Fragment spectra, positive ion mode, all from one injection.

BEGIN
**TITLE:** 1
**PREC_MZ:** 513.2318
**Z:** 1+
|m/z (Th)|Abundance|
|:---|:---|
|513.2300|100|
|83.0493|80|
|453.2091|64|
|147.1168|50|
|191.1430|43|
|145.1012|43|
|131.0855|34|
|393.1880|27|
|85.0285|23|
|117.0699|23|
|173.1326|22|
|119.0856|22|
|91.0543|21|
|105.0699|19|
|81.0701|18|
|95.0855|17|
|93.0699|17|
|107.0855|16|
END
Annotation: Best ion formula, uncertain: C23H38NaO11+. This scan alone may not settle the call. RT 276 s.
Fragment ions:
  513.2300 C23H38NaO11+ precursor
  453.2091 C21H34NaO9+ loss of C2H4O2
  393.1880 C19H30NaO7+
  191.1430 C13H19O+
  173.1326 C13H17+
  147.1168 C11H15+
  145.1012 C11H13+
  131.0855 C10H11+
  119.0856 C9H11+
  117.0699 C9H9+
  107.0855 C8H11+
  105.0699 C8H9+
  95.0855 C7H11+
  93.0699 C7H9+
  91.0543 C7H7+
  85.0285 C4H5O2+
  83.0493 C5H7O+
  81.0701 C6H9+

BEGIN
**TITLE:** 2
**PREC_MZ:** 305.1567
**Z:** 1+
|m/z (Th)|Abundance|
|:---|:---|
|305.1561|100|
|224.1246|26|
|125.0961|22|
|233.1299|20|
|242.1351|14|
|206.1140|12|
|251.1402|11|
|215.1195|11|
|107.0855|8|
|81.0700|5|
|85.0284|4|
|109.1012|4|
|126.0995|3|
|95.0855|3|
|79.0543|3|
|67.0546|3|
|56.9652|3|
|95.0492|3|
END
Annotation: Likely Hexaethylene glycol, OCCOCCOCCOCCOCCOCCO (C12H26O7, [M+Na]+). Another ion of the same compound would help confirm this. RT 281 s.
Fragment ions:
  305.1561 C12H26NaO7+ precursor
  125.0961 C8H13O+
  109.1012 C8H13+
  107.0855 C8H11+
  95.0855 C7H11+
  95.0492 C6H7O+
  85.0284 C4H5O2+
  81.0700 C6H9+
  79.0543 C6H7+
  67.0546 C5H7+

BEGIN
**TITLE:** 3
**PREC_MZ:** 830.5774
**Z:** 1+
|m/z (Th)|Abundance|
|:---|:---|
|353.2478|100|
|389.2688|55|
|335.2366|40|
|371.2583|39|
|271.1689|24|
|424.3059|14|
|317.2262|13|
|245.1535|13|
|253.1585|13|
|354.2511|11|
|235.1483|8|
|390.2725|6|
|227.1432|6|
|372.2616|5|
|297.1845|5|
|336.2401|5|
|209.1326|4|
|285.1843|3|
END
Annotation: Tentatively CC(CCC(=O)O)C1CCC2C3C(O)C(=O)C4CC(O)CCC4(C)C3CCC12C or a related isomer (C24H38O5, [2M+NH4]+). Another ion of the same compound would help confirm this. RT 274 s.
Fragment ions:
  424.3059 C24H42NO5+
  389.2688 C24H37O4+
  371.2583 C24H35O3+
  353.2478 C24H33O2+
  335.2366 C24H31O+
  317.2262 C24H29+
  297.1845 C20H25O2+
  271.1689 C18H23O2+
  253.1585 C18H21O+
  245.1535 C16H21O2+
  235.1483 C18H19+
  227.1432 C16H19O+
  209.1326 C16H17+

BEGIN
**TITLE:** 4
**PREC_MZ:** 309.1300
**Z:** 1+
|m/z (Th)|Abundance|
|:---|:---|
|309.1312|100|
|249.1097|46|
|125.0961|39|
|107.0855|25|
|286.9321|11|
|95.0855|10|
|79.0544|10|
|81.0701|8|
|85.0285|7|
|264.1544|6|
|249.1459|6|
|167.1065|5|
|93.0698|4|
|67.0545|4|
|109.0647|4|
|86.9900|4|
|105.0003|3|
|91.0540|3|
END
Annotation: Likely formula C14H22O6 ([M+Na]+, ion C14H22NaO6+). This scan alone may not settle the call. RT 279 s.
Fragment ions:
  309.1312 C14H22NaO6+ precursor
  249.1097 C12H18NaO4+ loss of C2H4O2
  167.1065 C10H15O2+
  125.0961 C8H13O+
  109.0647 C7H9O+
  107.0855 C8H11+
  95.0855 C7H11+
  93.0698 C7H9+
  91.0540 C7H7+
  85.0285 C4H5O2+
  81.0701 C6H9+
  79.0544 C6H7+
  67.0545 C5H7+

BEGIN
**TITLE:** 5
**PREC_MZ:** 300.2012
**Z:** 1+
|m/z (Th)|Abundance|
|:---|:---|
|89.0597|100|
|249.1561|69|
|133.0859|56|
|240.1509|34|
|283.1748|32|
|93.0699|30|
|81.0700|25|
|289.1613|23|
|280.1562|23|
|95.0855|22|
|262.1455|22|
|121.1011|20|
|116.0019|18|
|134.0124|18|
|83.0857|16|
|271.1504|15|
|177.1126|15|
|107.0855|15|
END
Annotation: Best ion formula, uncertain: C12H30NO7+. RT 282 s.
Fragment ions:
  283.1748 C12H27O7+ loss of NH3
  121.1011 C9H13+
  107.0855 C8H11+
  95.0855 C7H11+
  93.0699 C7H9+
  89.0597 C4H9O2+
  83.0857 C6H11+
  81.0700 C6H9+

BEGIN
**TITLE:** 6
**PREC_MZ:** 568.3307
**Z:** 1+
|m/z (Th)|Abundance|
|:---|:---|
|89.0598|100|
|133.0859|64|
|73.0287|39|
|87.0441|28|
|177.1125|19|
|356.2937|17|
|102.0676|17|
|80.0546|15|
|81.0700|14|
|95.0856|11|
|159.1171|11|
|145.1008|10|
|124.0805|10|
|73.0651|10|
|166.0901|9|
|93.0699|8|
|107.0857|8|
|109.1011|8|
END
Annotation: Low-mass fragments fit 159.1171 C12H15+, 145.1008 C11H13+, 109.1011 C8H13+, 107.0857 C8H11+, 95.0856 C7H11+, 93.0699 C7H9+, 89.0598 C4H9O2+, 87.0441 C4H7O2+, 81.0700 C6H9+, 73.0651 C4H9O+, 73.0287 C3H5O2+. Often a marker: 89.0598 (polyethylene glycol unit); isomers are possible. Formula candidates: C30H50NO7S+ (91% of fragment height); C26H50NO12+ (85% of fragment height). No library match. RT 279 s.

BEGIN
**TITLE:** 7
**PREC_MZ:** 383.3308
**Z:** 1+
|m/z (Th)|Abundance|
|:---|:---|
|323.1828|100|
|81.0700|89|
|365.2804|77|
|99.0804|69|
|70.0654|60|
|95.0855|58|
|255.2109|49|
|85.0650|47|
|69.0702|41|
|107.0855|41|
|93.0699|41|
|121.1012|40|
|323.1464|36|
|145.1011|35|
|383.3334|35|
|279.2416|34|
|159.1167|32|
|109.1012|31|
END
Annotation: Low-mass fragments fit 159.1167 C12H15+, 145.1011 C11H13+, 121.1012 C9H13+, 109.1012 C8H13+, 107.0855 C8H11+, 99.0804 C6H11O+, 95.0855 C7H11+, 93.0699 C7H9+, 85.0650 C5H9O+, 81.0700 C6H9+, 70.0654 C4H8N+, 69.0702 C5H9+. Often a marker: 70.0654 (proline immonium); isomers are possible. Formula: undetermined. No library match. RT 277 s.

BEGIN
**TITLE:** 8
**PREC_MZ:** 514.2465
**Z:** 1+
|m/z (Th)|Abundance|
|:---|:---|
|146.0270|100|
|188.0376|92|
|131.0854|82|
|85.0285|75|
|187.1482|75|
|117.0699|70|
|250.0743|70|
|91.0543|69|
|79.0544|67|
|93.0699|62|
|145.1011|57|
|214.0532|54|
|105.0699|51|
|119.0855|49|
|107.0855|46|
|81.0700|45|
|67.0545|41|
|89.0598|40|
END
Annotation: Best ion formula, uncertain: C25H40NO8S+. Another ion of the same compound would help confirm this. RT 283 s.
Fragment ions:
  250.0743 C9H16NO5S+
  214.0532 C9H12NO3S+
  188.0376 C7H10NO3S+
  187.1482 C14H19+
  146.0270 C5H8NO2S+
  145.1011 C11H13+
  131.0854 C10H11+
  119.0855 C9H11+
  117.0699 C9H9+
  107.0855 C8H11+
  105.0699 C8H9+
  93.0699 C7H9+
  91.0543 C7H7+
  89.0598 C4H9O2+
  85.0285 C4H5O2+
  81.0700 C6H9+
  79.0544 C6H7+
  67.0545 C5H7+

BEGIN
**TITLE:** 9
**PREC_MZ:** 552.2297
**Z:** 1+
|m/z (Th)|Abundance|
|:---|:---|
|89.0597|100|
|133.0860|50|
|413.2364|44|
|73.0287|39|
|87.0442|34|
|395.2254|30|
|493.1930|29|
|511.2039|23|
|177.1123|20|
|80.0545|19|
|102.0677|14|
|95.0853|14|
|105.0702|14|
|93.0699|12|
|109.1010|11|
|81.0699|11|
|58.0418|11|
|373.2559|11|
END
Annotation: Low-mass fragments fit 109.1010 C8H13+, 105.0702 C8H9+, 95.0853 C7H11+, 93.0699 C7H9+, 89.0597 C4H9O2+, 87.0442 C4H7O2+, 81.0699 C6H9+, 73.0287 C3H5O2+. Often a marker: 89.0597 (polyethylene glycol unit); isomers are possible. Formula: undetermined. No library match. RT 279 s.

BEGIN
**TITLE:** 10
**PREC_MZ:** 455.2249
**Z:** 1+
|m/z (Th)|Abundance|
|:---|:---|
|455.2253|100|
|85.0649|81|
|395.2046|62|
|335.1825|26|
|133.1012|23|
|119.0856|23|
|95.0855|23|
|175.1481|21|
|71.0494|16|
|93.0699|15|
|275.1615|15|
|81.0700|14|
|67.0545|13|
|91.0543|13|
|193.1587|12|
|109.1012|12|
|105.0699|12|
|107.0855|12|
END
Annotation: Likely formula C21H36O9 ([M+Na]+, ion C21H36NaO9+). RT 281 s.
Fragment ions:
  455.2253 C21H36NaO9+ precursor
  395.2046 C19H32NaO7+ loss of C2H4O2
  335.1825 C17H28NaO5+
  275.1615 C15H24NaO3+
  193.1587 C13H21O+
  175.1481 C13H19+
  119.0856 C9H11+
  109.1012 C8H13+
  107.0855 C8H11+
  105.0699 C8H9+
  95.0855 C7H11+
  93.0699 C7H9+
  91.0543 C7H7+
  85.0649 C5H9O+
  81.0700 C6H9+
  71.0494 C4H7O+
  67.0545 C5H7+

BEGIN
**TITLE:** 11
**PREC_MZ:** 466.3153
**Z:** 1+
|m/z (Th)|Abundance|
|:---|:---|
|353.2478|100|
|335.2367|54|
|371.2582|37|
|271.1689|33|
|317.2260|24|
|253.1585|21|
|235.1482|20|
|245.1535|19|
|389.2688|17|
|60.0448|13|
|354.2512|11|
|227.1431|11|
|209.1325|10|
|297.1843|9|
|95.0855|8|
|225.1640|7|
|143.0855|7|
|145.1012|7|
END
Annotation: Likely formula C26H40O6 ([M+NH4]+, ion C26H44NO6+). Class: Steroids and steroid derivatives. RT 274 s.
Fragment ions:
  389.2688 C24H37O4+ loss of C2H7NO2
  371.2582 C24H35O3+ loss of C2H9NO3
  353.2478 C24H33O2+
  335.2367 C24H31O+
  317.2260 C24H29+
  253.1585 C18H21O+
  245.1535 C16H21O2+
  235.1482 C18H19+
  227.1431 C16H19O+
  225.1640 C17H21+
  209.1325 C16H17+
  145.1012 C11H13+
  143.0855 C11H11+
  95.0855 C7H11+

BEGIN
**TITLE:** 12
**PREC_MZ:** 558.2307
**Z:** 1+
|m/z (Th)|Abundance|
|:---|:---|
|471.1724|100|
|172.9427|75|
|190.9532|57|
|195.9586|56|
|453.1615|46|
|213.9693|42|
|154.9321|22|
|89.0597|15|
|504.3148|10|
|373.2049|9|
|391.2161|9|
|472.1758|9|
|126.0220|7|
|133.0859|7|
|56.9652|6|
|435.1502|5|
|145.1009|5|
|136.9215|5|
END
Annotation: Low-mass fragments fit 145.1009 C11H13+, 89.0597 C4H9O2+. Often a marker: 89.0597 (polyethylene glycol unit); isomers are possible. Formula: undetermined. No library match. RT 271 s.

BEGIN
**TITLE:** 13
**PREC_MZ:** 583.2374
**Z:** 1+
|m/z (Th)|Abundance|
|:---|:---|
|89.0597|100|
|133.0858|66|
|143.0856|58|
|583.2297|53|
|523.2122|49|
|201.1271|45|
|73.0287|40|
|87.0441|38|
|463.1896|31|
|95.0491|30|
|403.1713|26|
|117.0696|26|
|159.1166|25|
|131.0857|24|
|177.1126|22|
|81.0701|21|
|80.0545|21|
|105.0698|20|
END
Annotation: Low-mass fragments fit 159.1166 C12H15+, 143.0856 C11H11+, 131.0857 C10H11+, 117.0696 C9H9+, 105.0698 C8H9+, 95.0491 C6H7O+, 89.0597 C4H9O2+, 87.0441 C4H7O2+, 81.0701 C6H9+, 73.0287 C3H5O2+. Often a marker: 89.0597 (polyethylene glycol unit); isomers are possible. Formula: undetermined. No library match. RT 284 s.

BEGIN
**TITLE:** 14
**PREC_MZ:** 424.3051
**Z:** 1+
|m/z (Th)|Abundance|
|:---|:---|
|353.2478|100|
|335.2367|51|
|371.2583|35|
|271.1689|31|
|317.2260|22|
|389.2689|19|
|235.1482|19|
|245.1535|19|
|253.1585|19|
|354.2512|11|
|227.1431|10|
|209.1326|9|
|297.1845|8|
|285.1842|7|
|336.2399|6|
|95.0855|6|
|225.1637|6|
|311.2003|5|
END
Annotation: Tentatively 7-Ketodeoxycholic acid, CC(CCC(=O)O)C1CCC2C3C(=O)CC4CC(O)CCC4(C)C3CC(O)C12C (C24H38O5, [M+NH4]+). Class: Steroids and steroid derivatives. RT 274 s.
Fragment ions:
  389.2689 C24H37O4+ loss of H2O + NH3
  371.2583 C24H35O3+ loss of 2 H2O + NH3
  353.2478 C24H33O2+ loss of H9NO3
  335.2367 C24H31O+ loss of H11NO4
  311.2003 C21H27O2+
  227.1431 C16H19O+
  225.1637 C17H21+
  209.1326 C16H17+
  95.0855 C7H11+
Candidates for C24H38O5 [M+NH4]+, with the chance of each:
  7-Ketodeoxycholic acid, CC(CCC(=O)O)C1CCC2C3C(=O)CC4CC(O)CCC4(C)C3CC(O)C12C, p=0.67
  something else, p=0.33

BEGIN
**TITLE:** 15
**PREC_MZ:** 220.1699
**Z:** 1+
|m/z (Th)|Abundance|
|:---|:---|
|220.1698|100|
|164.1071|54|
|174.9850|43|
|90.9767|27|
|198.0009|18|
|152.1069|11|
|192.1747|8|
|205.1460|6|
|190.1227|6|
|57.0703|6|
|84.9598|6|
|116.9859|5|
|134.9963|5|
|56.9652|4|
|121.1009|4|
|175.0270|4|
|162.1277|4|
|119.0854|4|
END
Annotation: Likely formula C14H21NO ([M+H]+, ion C14H22NO+). RT 279 s.

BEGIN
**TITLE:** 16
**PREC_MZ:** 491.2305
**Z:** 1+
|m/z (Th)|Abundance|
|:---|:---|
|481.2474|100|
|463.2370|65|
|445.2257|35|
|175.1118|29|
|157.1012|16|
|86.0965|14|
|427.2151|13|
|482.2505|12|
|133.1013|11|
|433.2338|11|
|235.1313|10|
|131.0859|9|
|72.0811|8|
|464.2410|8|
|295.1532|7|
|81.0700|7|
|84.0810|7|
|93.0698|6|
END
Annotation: Losses from the precursor: CO to 463.2370, CH2O2 to 445.2257, CH2O2 + H2O to 427.2151. Low-mass fragments fit 157.1012 C12H13+, 131.0859 C10H11+, 93.0698 C7H9+, 86.0965 C5H12N+, 84.0810 C5H10N+, 81.0700 C6H9+, 72.0811 C4H10N+. Formula: undetermined. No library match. RT 274 s.

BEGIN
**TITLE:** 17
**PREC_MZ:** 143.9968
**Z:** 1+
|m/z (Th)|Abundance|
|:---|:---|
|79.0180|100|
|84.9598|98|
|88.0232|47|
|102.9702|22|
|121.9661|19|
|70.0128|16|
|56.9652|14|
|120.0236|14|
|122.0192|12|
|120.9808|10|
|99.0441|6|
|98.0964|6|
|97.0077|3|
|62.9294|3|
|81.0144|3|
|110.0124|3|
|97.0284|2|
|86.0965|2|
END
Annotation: Low-mass fragments fit 79.0180 C5H3O+. Formula: undetermined. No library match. RT 271 s.

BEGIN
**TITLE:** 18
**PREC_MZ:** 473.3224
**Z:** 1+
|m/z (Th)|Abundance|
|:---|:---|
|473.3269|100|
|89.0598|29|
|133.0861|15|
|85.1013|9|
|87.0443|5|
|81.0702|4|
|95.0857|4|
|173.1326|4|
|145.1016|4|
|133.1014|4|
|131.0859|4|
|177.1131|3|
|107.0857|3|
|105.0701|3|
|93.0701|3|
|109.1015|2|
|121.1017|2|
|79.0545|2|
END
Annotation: Low-mass fragments fit 173.1326 C13H17+, 145.1016 C11H13+, 131.0859 C10H11+, 121.1017 C9H13+, 109.1015 C8H13+, 107.0857 C8H11+, 105.0701 C8H9+, 95.0857 C7H11+, 93.0701 C7H9+, 89.0598 C4H9O2+, 87.0443 C4H7O2+, 85.1013 C6H13+, 81.0702 C6H9+, 79.0545 C6H7+. Often a marker: 89.0598 (polyethylene glycol unit); isomers are possible. Formula candidates: C24H45N2O7+ (96% of fragment height). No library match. RT 277 s.

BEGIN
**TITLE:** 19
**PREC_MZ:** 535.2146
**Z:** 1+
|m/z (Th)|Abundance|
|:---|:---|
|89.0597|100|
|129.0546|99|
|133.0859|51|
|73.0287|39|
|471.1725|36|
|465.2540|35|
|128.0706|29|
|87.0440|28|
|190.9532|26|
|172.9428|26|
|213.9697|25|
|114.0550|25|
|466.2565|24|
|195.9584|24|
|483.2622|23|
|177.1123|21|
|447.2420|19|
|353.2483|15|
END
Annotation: Low-mass fragments fit 129.0546 C6H9O3+, 128.0706 C6H10NO2+, 114.0550 C5H8NO2+, 89.0597 C4H9O2+, 87.0440 C4H7O2+, 73.0287 C3H5O2+. Often a marker: 89.0597 (polyethylene glycol unit); isomers are possible. Formula: undetermined. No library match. RT 272 s.

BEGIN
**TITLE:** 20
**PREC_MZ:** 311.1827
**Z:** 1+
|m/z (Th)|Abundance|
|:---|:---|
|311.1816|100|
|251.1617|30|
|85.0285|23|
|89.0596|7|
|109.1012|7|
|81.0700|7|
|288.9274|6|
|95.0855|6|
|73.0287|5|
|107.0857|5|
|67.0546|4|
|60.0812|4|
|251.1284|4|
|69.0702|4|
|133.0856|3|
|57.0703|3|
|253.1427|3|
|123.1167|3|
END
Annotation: Likely formula C15H28O5 ([M+Na]+, ion C15H28NaO5+). RT 283 s.
Fragment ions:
  311.1816 C15H28NaO5+ precursor
  251.1617 C13H24NaO3+ loss of C2H4O2
  123.1167 C9H15+
  109.1012 C8H13+
  107.0857 C8H11+
  95.0855 C7H11+
  89.0596 C4H9O2+
  85.0285 C4H5O2+
  81.0700 C6H9+
  73.0287 C3H5O2+
  69.0702 C5H9+
  67.0546 C5H7+
  57.0703 C4H9+

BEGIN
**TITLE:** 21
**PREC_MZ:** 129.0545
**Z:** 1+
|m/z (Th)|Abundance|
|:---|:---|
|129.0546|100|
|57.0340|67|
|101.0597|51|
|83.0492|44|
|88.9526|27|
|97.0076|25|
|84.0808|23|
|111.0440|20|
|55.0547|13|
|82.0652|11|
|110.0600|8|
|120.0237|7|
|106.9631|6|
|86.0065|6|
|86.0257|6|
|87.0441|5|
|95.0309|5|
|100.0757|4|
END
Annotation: Losses from the precursor: H2O to 111.0440, CO to 101.0597, CH2O2 to 83.0492, C2H2O3 to 55.0547. Low-mass fragments fit 111.0440 C6H7O2+, 101.0597 C5H9O2+, 87.0441 C4H7O2+, 83.0492 C5H7O+, 57.0340 C3H5O+, 55.0547 C4H7+. Formula: undetermined. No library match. RT 282 s.

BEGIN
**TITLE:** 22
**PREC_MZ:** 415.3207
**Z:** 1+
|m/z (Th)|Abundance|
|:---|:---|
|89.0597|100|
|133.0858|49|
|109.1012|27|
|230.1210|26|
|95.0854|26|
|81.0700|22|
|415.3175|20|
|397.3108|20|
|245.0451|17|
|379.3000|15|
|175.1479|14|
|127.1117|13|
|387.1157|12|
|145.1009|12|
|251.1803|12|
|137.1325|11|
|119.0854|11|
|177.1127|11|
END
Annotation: Likely formula C27H42O3 ([M+H]+, ion C27H43O3+). RT 284 s.
Fragment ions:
  415.3175 C27H43O3+ precursor
  397.3108 C27H41O2+ loss of H2O
  379.3000 C27H39O+ loss of 2 H2O
  175.1479 C13H19+
  145.1009 C11H13+
  137.1325 C10H17+
  127.1117 C8H15O+
  119.0854 C9H11+
  109.1012 C8H13+
  95.0854 C7H11+
  81.0700 C6H9+

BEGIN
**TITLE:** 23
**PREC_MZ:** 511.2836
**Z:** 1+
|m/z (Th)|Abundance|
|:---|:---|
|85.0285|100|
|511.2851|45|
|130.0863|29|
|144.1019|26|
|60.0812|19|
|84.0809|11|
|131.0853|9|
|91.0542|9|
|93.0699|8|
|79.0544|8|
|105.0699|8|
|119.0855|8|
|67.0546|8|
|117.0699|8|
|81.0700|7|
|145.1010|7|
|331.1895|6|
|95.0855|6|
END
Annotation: Formula candidates: C26H43N2O6S+ (100% of fragment height). Assuming C26H43N2O6S+: assigned ions: 331.1895 C20H27O4+, 145.1010 C11H13+, 144.1019 C7H14NO2+, 131.0853 C10H11+, 130.0863 C6H12NO2+, 119.0855 C9H11+, 117.0699 C9H9+, 105.0699 C8H9+, 95.0855 C7H11+, 93.0699 C7H9+, 91.0542 C7H7+, 85.0285 C4H5O2+, 84.0809 C5H10N+, 81.0700 C6H9+, 79.0544 C6H7+, 67.0546 C5H7+, 60.0812 C3H10N+. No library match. RT 280 s.

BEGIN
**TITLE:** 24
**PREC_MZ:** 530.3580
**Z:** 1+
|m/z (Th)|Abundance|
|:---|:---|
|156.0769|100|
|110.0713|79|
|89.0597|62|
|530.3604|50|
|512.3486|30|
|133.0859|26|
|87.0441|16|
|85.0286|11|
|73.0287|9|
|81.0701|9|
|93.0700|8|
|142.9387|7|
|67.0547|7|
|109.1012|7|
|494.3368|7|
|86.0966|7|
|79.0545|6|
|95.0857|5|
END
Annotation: Best ion formula, uncertain: C30H48N3O5+. Another ion of the same compound would help confirm this. RT 280 s.
Fragment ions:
  530.3604 C30H48N3O5+ precursor
  512.3486 C30H46N3O4+ loss of H2O
  494.3368 C30H44N3O3+ loss of 2 H2O
  156.0769 C6H10N3O2+
  110.0713 C5H8N3+
  109.1012 C8H13+
  95.0857 C7H11+
  93.0700 C7H9+
  87.0441 C4H7O2+
  86.0966 C5H12N+
  85.0286 C4H5O2+
  81.0701 C6H9+
  79.0545 C6H7+
  73.0287 C3H5O2+
  67.0547 C5H7+

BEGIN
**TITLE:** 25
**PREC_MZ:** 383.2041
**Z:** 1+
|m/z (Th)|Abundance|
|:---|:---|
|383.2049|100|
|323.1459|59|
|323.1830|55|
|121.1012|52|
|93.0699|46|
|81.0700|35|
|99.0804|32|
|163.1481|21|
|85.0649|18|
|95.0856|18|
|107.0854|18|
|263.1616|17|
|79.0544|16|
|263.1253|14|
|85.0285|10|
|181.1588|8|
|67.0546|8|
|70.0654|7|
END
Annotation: Losses from the precursor: C2H4O2 to 323.1830. Low-mass fragments fit 163.1481 C12H19+, 121.1012 C9H13+, 107.0854 C8H11+, 99.0804 C6H11O+, 95.0856 C7H11+, 93.0699 C7H9+, 85.0649 C5H9O+, 85.0285 C4H5O2+, 81.0700 C6H9+, 79.0544 C6H7+, 70.0654 C4H8N+, 67.0546 C5H7+. Formula: undetermined. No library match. RT 280 s.

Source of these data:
Species: Homo sapiens
Acquired on: Q Exactive
Study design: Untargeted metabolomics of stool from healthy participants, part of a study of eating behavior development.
Method: C18 RP-UHPLC, Q Exactive, positive mode
Extract: ethanol-water (9:1)
Material: stool
Clinical group: healthy
Dataset: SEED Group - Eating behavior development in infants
